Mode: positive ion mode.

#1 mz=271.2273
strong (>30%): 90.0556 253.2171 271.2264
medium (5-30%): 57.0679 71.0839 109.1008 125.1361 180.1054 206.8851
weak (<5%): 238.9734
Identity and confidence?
Ion C16H31O3+, likely [M+H]+ of C16H30O3; structure open. This scan alone may not settle the call. tR 16.1 min.
Peak assignments: m/z 57.0679 C4H9+; m/z 71.0839 C5H11+; m/z 109.1008 C8H13+; m/z 253.2171 C16H29O2+; m/z 271.2264 C16H31O3+ (precursor)

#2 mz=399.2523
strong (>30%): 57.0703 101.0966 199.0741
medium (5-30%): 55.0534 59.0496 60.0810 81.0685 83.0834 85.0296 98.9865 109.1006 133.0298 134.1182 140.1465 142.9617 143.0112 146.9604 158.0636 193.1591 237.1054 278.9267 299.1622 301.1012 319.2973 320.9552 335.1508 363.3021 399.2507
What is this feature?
C18H39O7P, seen as [M+H]+; assigned to Tri(butoxyethyl)phosphate, CCCCOCCOP(=O)(OCCOCCCC)OCCOCCCC. Likely class: Organic phosphoric acids and derivatives. tR 16.1 min.
Ranked candidates for C18H39O7P [M+H]+: Tri(butoxyethyl)phosphate, CCCCOCCOP(=O)(OCCOCCCC)OCCOCCCC (0.90); other (0.10)
Peak assignments: m/z 55.0534 C4H7+; m/z 57.0703 C4H9+ (piece *CCCC); m/z 59.0496 C3H7O+; m/z 81.0685 C6H9+; m/z 83.0834 C6H11+; m/z 85.0296 C4H5O2+; m/z 101.0966 C6H13O+ (piece *CCOCCCC); m/z 109.1006 C8H13+; m/z 133.0298 C8H5O2+; m/z 193.1591 C13H21O+; m/z 299.1622 C12H28O6P+ (piece *OP(=O)(OCCOCCCC)OCCOCCCC); m/z 399.2507 C18H40O7P+ (precursor)

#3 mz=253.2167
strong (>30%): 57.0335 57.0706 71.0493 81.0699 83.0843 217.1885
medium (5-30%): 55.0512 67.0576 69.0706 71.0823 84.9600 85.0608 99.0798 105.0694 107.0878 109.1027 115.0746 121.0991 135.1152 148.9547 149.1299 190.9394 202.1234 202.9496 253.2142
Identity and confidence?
Ion formula probably C16H29O2+. tR 16.1 min.
Peak assignments: m/z 57.0335 C3H5O+; m/z 57.0706 C4H9+; m/z 69.0706 C5H9+; m/z 71.0493 C4H7O+; m/z 81.0699 C6H9+; m/z 83.0843 C6H11+; m/z 99.0798 C6H11O+; m/z 105.0694 C8H9+; m/z 109.1027 C8H13+; m/z 115.0746 C6H11O2+; m/z 121.0991 C9H13+; m/z 135.1152 C10H15+; m/z 253.2142 C16H29O2+ (precursor)

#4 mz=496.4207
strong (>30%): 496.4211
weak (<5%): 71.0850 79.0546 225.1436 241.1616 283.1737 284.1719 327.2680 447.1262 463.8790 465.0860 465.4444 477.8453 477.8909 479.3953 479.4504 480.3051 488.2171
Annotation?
Ion formula probably C26H58NO7+. This scan alone may not settle the call. tR 16.2 min.

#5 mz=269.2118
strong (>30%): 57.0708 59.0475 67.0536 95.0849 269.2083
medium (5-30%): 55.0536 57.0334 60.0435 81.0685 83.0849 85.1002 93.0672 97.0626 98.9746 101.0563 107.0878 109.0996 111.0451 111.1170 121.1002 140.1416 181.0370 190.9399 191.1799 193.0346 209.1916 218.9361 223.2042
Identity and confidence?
Ion formula probably C16H29O3+. tR 16.2 min.
Peak assignments: m/z 55.0536 C4H7+; m/z 57.0334 C3H5O+; m/z 57.0708 C4H9+; m/z 59.0475 C3H7O+; m/z 67.0536 C5H7+; m/z 81.0685 C6H9+; m/z 83.0849 C6H11+; m/z 85.1002 C6H13+; m/z 95.0849 C7H11+; m/z 109.0996 C8H13+; m/z 111.0451 C6H7O2+; m/z 111.1170 C8H15+; m/z 121.1002 C9H13+; m/z 191.1799 C14H23+; m/z 209.1916 C14H25O+; m/z 223.2042 C15H27O+; m/z 269.2083 C16H29O3+ (precursor)

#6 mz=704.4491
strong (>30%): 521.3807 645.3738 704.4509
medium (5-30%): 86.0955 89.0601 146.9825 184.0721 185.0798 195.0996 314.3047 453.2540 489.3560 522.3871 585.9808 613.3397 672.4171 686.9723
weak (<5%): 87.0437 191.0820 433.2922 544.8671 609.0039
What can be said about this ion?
Probably PS 30:2, C36H66NO10P, as [M+H]+. This scan alone may not settle the call. tR 16.2 min.
Peak assignments: m/z 86.0955 C5H12N+; m/z 87.0437 C4H7O2+; m/z 146.9825 C4H4O4P+; m/z 184.0721 C5H15NO4P+; m/z 185.0798 C9H13O4+; m/z 191.0820 C8H16O3P+; m/z 195.0996 C11H15O3+; m/z 314.3047 C19H40NO2+; m/z 433.2922 C26H41O5+; m/z 489.3560 C30H49O5+; m/z 521.3807 C31H53O6+; m/z 645.3738 C33H58O10P+; m/z 672.4171 C35H63NO9P+; m/z 704.4509 C36H67NO10P+ (precursor)

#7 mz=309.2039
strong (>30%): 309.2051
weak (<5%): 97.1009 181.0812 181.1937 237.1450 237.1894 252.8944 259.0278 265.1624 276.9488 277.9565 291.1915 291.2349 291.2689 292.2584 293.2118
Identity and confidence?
Ion formula probably C16H30NaO4+. This scan alone may not settle the call. tR 16.2 min.

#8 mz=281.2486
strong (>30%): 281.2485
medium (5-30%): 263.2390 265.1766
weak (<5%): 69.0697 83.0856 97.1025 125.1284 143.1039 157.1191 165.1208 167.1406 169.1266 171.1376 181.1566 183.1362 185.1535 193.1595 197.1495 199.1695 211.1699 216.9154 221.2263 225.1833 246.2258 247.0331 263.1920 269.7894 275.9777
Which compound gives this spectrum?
Tentatively the lipid FA 18:2 (C18H32O2, [M+H]+). tR 16.2 min.
Peak assignments: m/z 69.0697 C5H9+; m/z 83.0856 C6H11+; m/z 97.1025 C7H13+; m/z 171.1376 C10H19O2+; m/z 181.1566 C12H21O+; m/z 183.1362 C11H19O2+; m/z 185.1535 C11H21O2+; m/z 193.1595 C13H21O+; m/z 199.1695 C12H23O2+; m/z 211.1699 C13H23O2+; m/z 221.2263 C16H29+; m/z 225.1833 C14H25O2+; m/z 263.2390 C18H31O+; m/z 281.2485 C18H33O2+ (precursor)

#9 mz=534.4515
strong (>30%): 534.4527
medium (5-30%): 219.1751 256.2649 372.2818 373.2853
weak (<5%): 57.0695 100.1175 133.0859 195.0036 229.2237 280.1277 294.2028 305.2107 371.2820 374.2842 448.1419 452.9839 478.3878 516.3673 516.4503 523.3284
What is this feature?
Ion formula probably C33H60NO4+. Likely class: Fatty Acyls. This scan alone may not settle the call. tR 16.2 min.
Peak assignments: m/z 57.0695 C4H9+; m/z 219.1751 C15H23O+; m/z 256.2649 C16H34NO+; m/z 294.2028 C17H28NO3+; m/z 305.2107 C19H29O3+; m/z 478.3878 C29H52NO4+; m/z 534.4527 C33H60NO4+ (precursor)

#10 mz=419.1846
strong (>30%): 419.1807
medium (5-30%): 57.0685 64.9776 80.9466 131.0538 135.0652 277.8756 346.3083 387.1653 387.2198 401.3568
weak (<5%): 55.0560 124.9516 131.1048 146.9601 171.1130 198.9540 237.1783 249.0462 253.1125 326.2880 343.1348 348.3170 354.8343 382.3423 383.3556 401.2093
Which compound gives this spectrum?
Ion formula probably C24H28NaO5+. Another ion of the same compound would help confirm this. tR 16.2 min.

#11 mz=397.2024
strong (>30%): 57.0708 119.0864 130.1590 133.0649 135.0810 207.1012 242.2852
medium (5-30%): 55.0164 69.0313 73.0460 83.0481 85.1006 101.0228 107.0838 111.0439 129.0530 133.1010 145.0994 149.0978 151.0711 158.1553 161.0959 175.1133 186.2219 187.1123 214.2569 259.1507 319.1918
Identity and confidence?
Ion formula probably C24H29O5+. This scan alone may not settle the call. tR 16.2 min.
Peak assignments: m/z 55.0164 C3H3O+; m/z 57.0708 C4H9+; m/z 83.0481 C5H7O+; m/z 85.1006 C6H13+; m/z 101.0228 C4H5O3+; m/z 107.0838 C8H11+; m/z 111.0439 C6H7O2+; m/z 119.0864 C9H11+; m/z 129.0530 C6H9O3+; m/z 133.0649 C9H9O+; m/z 133.1010 C10H13+; m/z 135.0810 C9H11O+; m/z 145.0994 C11H13+; m/z 161.0959 C11H13O+; m/z 175.1133 C12H15O+; m/z 187.1123 C13H15O+; m/z 207.1012 C12H15O3+; m/z 259.1507 C13H23O5+

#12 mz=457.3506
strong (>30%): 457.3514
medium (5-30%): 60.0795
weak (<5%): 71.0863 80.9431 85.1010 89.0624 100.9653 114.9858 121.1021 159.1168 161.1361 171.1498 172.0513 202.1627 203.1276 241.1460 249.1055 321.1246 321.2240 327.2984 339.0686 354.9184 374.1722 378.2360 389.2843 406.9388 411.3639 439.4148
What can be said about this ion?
Ion formula probably C24H50NaO6+. Another ion of the same compound would help confirm this. tR 16.2 min.

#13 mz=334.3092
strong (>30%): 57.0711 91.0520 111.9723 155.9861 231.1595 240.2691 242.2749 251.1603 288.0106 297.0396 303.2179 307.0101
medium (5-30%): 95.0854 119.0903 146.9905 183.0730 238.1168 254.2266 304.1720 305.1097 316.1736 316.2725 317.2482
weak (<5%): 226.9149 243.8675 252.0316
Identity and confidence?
Ion formula probably C20H41NNaO+. Another ion of the same compound would help confirm this. tR 16.2 min.

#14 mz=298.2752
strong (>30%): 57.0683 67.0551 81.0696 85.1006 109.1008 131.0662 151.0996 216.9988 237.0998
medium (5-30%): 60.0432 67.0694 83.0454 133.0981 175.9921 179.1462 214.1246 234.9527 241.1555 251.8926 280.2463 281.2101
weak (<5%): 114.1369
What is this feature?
Ion C18H36NO2+, likely [M+H]+ of C18H35NO2; structure open. tR 16.2 min.

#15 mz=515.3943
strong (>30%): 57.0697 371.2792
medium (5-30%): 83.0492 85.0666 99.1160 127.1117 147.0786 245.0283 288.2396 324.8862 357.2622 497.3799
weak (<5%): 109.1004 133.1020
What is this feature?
[M+H]+ of C29H54O7; a weak lead is CCCCC(CC)C(=O)OCC(CO)(COC(=O)C(CC)CCCC)COC(=O)C(CC)CCCC or something close to it. Likely class: Fatty Acyls. tR 16.3 min.
Ranked candidates for C29H54O7 [M+H]+: CCCCC(CC)C(=O)OCC(CO)(COC(=O)C(CC)CCCC)COC(=O)C(CC)CCCC (0.23); CCCC(CCC)C(=O)OCC(CO)(COC(=O)C(CCC)CCC)COC(=O)C(CCC)CCC (in silico) (0.08); other (0.69)
Peak assignments: m/z 57.0697 C4H9+; m/z 83.0492 C5H7O+; m/z 99.1160 C7H15+; m/z 109.1004 C8H13+; m/z 127.1117 C8H15O+; m/z 133.1020 C10H13+; m/z 147.0786 C10H11O+; m/z 357.2622 C20H37O5+; m/z 371.2792 C21H39O5+; m/z 497.3799 C29H53O6+

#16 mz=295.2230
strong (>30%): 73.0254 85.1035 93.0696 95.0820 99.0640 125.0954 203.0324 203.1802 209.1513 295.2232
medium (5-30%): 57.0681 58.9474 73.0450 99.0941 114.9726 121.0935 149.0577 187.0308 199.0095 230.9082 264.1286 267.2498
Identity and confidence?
Ion formula probably C16H32NaO3+. Another ion of the same compound would help confirm this. tR 16.3 min.

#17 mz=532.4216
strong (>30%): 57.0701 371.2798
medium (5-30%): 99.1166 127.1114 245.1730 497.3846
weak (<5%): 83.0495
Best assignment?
[M+NH4]+ of C29H54O7; a weak lead is CCCCC(CC)C(=O)OCC(CO)(COC(=O)C(CC)CCCC)COC(=O)C(CC)CCCC or something close to it. Likely class: Fatty Acyls. tR 16.3 min.
Ranked candidates for C29H54O7 [M+NH4]+: CCCCC(CC)C(=O)OCC(CO)(COC(=O)C(CC)CCCC)COC(=O)C(CC)CCCC (0.39); CCCC(CCC)C(=O)OCC(CO)(COC(=O)C(CCC)CCC)COC(=O)C(CCC)CCC (in silico) (0.05); CCCCCCCC(=O)OCC(CO)(COC(=O)CCCCCCC)COC(=O)CCCCCCC (0.03); other (0.53)
Peak assignments: m/z 57.0701 C4H9+; m/z 83.0495 C5H7O+; m/z 99.1166 C7H15+; m/z 127.1114 C8H15O+; m/z 245.1730 C13H25O4+; m/z 371.2798 C21H39O5+; m/z 497.3846 C29H53O6+

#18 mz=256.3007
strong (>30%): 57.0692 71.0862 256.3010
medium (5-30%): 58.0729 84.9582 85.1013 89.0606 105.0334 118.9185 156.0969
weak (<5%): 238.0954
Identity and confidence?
Composition C17H38N+; not identified further. This scan alone may not settle the call. tR 16.3 min.
Peak assignments: m/z 57.0692 C4H9+; m/z 71.0862 C5H11+; m/z 85.1013 C6H13+; m/z 256.3010 C17H38N+ (precursor)

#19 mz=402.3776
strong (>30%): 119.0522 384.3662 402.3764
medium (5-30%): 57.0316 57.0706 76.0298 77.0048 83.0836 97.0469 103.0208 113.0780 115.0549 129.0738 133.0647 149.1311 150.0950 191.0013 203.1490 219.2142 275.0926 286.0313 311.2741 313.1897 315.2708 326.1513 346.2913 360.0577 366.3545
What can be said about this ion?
Neutral losses: H2O to 384.3662, 2 H2O to 366.3545. tR 16.3 min.

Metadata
Source: Mus musculus
Mass spectrometer: 6545 Q-TOF LC/MS
Material: bronchoalveolar lavage fluid
Health: ARDS model
Latitude and longitude as deposited: 40.00 N, 83.02 W
Extract: chloroform-methanol-water (1:3:1)
Treatment: LPS ARDS plus IL4 engineered EVs
Title: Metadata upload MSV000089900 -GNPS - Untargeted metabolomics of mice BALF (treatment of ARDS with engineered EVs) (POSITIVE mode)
